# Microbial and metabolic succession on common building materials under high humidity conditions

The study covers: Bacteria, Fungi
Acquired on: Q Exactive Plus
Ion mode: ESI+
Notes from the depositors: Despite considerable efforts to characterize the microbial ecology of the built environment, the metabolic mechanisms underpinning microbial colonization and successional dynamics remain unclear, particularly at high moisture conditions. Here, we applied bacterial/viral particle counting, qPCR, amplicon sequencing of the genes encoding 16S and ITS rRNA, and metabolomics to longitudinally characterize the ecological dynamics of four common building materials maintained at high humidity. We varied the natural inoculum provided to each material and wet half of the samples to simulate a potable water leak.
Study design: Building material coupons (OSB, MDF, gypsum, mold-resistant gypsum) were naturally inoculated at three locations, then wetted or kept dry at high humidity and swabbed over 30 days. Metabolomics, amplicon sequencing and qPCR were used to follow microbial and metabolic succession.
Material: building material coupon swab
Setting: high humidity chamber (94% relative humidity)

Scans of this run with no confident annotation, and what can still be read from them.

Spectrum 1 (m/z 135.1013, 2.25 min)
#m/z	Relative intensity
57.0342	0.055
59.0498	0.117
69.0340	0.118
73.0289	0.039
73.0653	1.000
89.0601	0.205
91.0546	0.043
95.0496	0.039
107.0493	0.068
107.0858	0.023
[M+H]+ of C6H14O3, probably 2-(2-Ethoxyethoxy)ethanol, CCOCCOCCO. Class: Organooxygen compounds.
Peak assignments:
- 57.0342 C3H5O+
- 59.0498 C3H7O+
- 69.0340 C4H5O+
- 73.0653 C4H9O+ from *CCOCC
- 89.0601 C4H9O2+
Chance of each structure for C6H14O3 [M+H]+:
- 77% 2-(2-Ethoxyethoxy)ethanol, CCOCCOCCO
- 23% none of these

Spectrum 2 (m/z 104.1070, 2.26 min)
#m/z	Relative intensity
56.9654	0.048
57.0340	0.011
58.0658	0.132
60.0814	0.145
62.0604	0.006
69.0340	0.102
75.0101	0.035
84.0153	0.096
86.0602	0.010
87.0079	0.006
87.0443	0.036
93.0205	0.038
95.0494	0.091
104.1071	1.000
The ion is C5H14NO+. May be an in-source fragment.

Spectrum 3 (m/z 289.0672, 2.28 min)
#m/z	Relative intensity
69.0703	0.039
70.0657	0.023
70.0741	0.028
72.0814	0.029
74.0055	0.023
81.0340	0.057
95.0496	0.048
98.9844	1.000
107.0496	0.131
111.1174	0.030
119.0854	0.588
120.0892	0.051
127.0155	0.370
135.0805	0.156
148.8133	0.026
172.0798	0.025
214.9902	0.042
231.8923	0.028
Ion C8H18O9P+, likely [M+H]+ of C8H17O9P; structure open.
Peak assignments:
- 81.0340 C5H5O+
- 95.0496 C6H7O+
- 98.9844 H4O4P+
- 107.0496 C7H7O+
- 127.0155 C2H8O4P+
Chance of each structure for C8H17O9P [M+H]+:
- 46% ethyl (2,3,4,5,6-pentahydroxycyclohexyl) hydrogen phosphate, CCOP(=O)(O)OC1C(O)C(O)C(O)C(O)C1O
- 54% none of these

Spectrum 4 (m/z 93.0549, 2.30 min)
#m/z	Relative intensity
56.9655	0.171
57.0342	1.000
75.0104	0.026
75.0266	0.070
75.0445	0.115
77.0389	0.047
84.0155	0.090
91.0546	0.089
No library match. Formula candidates: C3H9O3+ (40% of fragment height). If right, neutral C3H8O3, [M+H]+. Under C3H9O3+: fragments: 75.0445 C3H7O2+, 57.0342 C3H5O+. Neutral losses: H2O to 75.0445, 2 H2O to 57.0342.

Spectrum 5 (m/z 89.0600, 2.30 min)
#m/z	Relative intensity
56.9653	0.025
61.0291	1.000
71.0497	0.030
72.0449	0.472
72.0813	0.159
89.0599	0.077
Ion C4H9O2+, likely [M+H]+ of C4H8O2; structure open.
Peak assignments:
- 61.0291 C2H5O2+
- 89.0599 C4H9O2+ precursor
Chance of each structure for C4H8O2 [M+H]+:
- 41% Ethyl acetate, CCOC(C)=O
- 6% 4-Hydroxy-2-butanone, CC(=O)CCO
- 4% Acetoin, CC(=O)C(C)O
- 49% none of these

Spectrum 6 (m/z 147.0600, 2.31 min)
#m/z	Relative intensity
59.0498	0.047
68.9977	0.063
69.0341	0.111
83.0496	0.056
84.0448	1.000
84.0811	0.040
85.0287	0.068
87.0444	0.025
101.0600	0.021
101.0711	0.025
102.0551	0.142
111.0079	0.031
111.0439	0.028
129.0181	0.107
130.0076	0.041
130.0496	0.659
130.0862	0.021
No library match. Formula: undetermined. Small ions: 84.0448 C4H6NO+, 83.0496 C5H7O+, 69.0341 C4H5O+.

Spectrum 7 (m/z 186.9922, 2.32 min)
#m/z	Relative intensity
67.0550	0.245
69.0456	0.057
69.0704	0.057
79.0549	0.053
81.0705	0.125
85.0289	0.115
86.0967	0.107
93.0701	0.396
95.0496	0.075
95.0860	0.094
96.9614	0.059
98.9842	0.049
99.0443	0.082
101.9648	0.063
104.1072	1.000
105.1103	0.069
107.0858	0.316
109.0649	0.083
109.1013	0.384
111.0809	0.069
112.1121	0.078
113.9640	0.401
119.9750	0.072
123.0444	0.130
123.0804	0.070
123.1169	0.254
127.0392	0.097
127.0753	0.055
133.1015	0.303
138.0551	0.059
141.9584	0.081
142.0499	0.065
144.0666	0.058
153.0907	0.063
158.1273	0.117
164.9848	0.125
Reads as inorganic or metal-containing ion. A better scan would help confirm this.

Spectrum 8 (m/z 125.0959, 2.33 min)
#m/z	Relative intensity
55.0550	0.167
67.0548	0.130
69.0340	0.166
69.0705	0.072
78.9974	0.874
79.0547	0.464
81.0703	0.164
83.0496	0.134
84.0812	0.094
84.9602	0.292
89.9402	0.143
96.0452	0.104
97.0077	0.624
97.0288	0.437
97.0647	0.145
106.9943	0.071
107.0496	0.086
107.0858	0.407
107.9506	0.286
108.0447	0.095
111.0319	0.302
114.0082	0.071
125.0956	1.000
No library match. Formula: undetermined. Neutral losses: H2O to 107.0858, C2H4 to 97.0647, C2H6O to 79.0547, C4H8 to 69.0340. Small ions: 107.0858 C8H11+, 97.0647 C6H9O+, 84.0812 C5H10N+, 83.0496 C5H7O+, 81.0703 C6H9+, 79.0547 C6H7+, 69.0705 C5H9+, 69.0340 C4H5O+, 67.0548 C5H7+, 55.0550 C4H7+.

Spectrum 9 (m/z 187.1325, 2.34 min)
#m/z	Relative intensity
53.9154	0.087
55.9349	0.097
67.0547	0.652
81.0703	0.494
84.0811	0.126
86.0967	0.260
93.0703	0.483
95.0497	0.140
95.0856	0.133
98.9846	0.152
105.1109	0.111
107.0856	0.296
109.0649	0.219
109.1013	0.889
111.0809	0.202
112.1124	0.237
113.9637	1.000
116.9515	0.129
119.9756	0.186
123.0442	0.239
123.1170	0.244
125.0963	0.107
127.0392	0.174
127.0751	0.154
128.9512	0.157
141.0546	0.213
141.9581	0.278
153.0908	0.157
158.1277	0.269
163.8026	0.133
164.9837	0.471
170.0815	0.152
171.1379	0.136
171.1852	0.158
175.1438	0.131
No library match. Formula: undetermined. Neutral losses: CH2O2 + H2O to 123.1170. Small ions: 171.1379 C10H19O2+, 125.0963 C8H13O+, 123.1170 C9H15+, 112.1124 C7H14N+, 111.0809 C7H11O+, 109.1013 C8H13+, 95.0856 C7H11+, 81.0703 C6H9+, 67.0547 C5H7+.

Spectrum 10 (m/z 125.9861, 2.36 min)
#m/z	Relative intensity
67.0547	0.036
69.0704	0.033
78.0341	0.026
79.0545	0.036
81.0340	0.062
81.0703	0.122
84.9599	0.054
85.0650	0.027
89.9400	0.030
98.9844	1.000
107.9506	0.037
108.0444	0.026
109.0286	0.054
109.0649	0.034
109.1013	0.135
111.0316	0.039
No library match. Formula: undetermined.

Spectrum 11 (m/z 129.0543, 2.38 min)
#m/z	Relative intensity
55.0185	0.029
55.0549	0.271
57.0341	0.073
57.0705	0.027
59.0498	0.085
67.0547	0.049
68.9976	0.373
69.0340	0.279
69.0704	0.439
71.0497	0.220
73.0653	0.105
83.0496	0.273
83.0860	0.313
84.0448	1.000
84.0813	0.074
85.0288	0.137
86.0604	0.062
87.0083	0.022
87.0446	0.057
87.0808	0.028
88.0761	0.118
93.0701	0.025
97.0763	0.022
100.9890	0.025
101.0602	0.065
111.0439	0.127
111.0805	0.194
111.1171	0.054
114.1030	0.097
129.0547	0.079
The ion is C6H9O3+.
Peak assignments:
- 55.0549 C4H7+
- 57.0341 C3H5O+
- 59.0498 C3H7O+
- 67.0547 C5H7+
- 68.9976 C3HO2+
- 69.0340 C4H5O+
- 71.0497 C4H7O+
- 73.0653 C4H9O+
- 83.0496 C5H7O+
- 85.0288 C4H5O2+
- 87.0446 C4H7O2+
- 101.0602 C5H9O2+
- 111.0439 C6H7O2+
- 129.0547 C6H9O3+ precursor

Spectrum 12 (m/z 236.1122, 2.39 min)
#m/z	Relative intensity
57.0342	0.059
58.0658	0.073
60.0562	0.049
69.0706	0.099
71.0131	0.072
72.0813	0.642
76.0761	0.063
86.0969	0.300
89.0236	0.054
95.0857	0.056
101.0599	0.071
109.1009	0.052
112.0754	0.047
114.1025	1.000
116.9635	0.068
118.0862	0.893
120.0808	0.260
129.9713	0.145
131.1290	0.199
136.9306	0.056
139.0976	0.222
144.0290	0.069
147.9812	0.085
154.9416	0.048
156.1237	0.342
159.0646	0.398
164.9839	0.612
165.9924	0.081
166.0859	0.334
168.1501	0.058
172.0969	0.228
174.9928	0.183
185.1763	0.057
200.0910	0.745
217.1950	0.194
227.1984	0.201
Ion C9H18NO6+, likely [M+H]+ of C9H17NO6; structure open.
Peak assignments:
- 57.0342 C3H5O+
- 58.0658 C3H8N+
- 69.0706 C5H9+
- 71.0131 C3H3O2+
- 72.0813 C4H10N+
- 76.0761 C3H10NO+
- 86.0969 C5H12N+
- 89.0236 C3H5O3+
- 95.0857 C7H11+
- 101.0599 C5H9O2+
- 109.1009 C8H13+
- 112.0754 C6H10NO+
- 118.0862 C5H12NO2+
- 120.0808 C8H10N+
- 159.0646 C7H11O4+
- 172.0969 C8H14NO3+
- 200.0910 C9H14NO4+
Chance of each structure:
- 12% CC(C)C(NC(=O)C(O)C(O)CO)C(=O)O as [M+H]+ (in silico)
- 3% triacetin, CC(=O)OCC(COC(C)=O)OC(C)=O as [M+NH4]+
- 85% none of these

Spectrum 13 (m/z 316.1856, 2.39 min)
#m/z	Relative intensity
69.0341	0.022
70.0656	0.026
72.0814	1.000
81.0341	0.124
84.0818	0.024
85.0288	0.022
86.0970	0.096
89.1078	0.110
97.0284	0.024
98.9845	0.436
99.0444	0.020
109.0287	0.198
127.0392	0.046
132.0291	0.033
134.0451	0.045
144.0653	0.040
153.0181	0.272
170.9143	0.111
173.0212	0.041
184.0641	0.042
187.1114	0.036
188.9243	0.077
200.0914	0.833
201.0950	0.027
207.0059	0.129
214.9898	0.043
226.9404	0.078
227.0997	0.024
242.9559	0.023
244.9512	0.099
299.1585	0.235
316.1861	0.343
Tentative composition C14H26N3O5+.
Peak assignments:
- 72.0814 C4H10N+
- 81.0341 C5H5O+
- 86.0970 C5H12N+
- 89.1078 C4H13N2+
- 109.0287 C6H5O2+
- 127.0392 C6H7O3+
- 134.0451 C4H8NO4+
- 144.0653 C6H10NO3+
- 153.0181 C7H5O4+
- 200.0914 C9H14NO4+
- 316.1861 C14H26N3O5+ precursor
Chance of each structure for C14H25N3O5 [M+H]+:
- 10% CCC(C)C(NC(=O)C1OC1C(=O)O)C(=O)NCCCCN
- 8% CC(C)CC(NC(=O)C1OC1C(=O)O)C(=O)NCCCCN
- 82% none of these

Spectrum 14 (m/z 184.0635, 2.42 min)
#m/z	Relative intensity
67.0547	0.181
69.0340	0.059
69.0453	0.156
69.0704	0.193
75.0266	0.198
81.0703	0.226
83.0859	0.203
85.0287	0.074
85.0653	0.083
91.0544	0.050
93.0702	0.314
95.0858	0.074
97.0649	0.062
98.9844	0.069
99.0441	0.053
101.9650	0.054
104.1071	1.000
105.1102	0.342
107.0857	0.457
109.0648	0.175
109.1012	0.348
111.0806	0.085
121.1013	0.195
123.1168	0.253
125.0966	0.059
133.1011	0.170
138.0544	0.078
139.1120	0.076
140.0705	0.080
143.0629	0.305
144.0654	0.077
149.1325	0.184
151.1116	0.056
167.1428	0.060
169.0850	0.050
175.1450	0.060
Tentative composition C5H14NO4S+. A better scan would help confirm this. Some main peaks are unassigned, so the spectrum may be mixed.

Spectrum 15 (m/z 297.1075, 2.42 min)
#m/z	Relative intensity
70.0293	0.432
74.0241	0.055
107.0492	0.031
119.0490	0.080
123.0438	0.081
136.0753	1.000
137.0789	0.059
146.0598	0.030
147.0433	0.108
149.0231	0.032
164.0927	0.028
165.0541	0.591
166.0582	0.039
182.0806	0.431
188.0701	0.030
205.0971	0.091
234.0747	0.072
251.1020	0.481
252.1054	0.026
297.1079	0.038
Tentatively NC(CC(=O)NC(Cc1ccc(O)cc1)C(=O)O)C(=O)O (C13H16N2O6, [M+H]+).
Peak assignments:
- 70.0293 C3H4NO+
- 74.0241 C2H4NO2+
- 119.0490 C8H7O+
- 123.0438 C7H7O2+
- 136.0753 C8H10NO+
- 147.0433 C9H7O2+
- 165.0541 C9H9O3+
- 182.0806 C9H12NO3+
- 205.0971 C11H13N2O2+
- 251.1020 C12H15N2O4+
- 297.1079 C13H17N2O6+ precursor
Chance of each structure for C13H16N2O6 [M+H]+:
- 62% NC(CC(=O)NC(Cc1ccc(O)cc1)C(=O)O)C(=O)O
- 9% Aspartyltyrosine, NC(CC(=O)O)C(=O)NC(Cc1ccc(O)cc1)C(=O)O
- 29% none of these

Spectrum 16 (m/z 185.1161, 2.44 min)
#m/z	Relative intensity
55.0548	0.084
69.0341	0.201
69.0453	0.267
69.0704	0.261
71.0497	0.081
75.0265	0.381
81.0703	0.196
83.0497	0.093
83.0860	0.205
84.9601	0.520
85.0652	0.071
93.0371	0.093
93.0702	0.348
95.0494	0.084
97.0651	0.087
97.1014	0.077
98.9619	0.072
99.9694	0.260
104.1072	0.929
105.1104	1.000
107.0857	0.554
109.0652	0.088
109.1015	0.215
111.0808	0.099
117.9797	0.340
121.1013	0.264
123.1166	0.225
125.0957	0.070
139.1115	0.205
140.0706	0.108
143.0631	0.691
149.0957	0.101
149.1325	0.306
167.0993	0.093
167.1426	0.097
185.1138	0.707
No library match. Formula: undetermined. Neutral losses: 2 H2O to 149.0957, CH2O2 to 139.1115, CH2O2 + H2O to 121.1013. Small ions: 140.0706 C7H10NO2+, 123.1166 C9H15+, 121.1013 C9H13+, 111.0808 C7H11O+, 109.1015 C8H13+, 109.0652 C7H9O+, 107.0857 C8H11+, 104.1072 C5H14NO+, 97.1014 C7H13+, 97.0651 C6H9O+, 95.0494 C6H7O+, 93.0702 C7H9+, 85.0652 C5H9O+, 83.0860 C6H11+, 83.0497 C5H7O+, 81.0703 C6H9+, 71.0497 C4H7O+, 69.0704 C5H9+, 69.0341 C4H5O+, 55.0548 C4H7+.
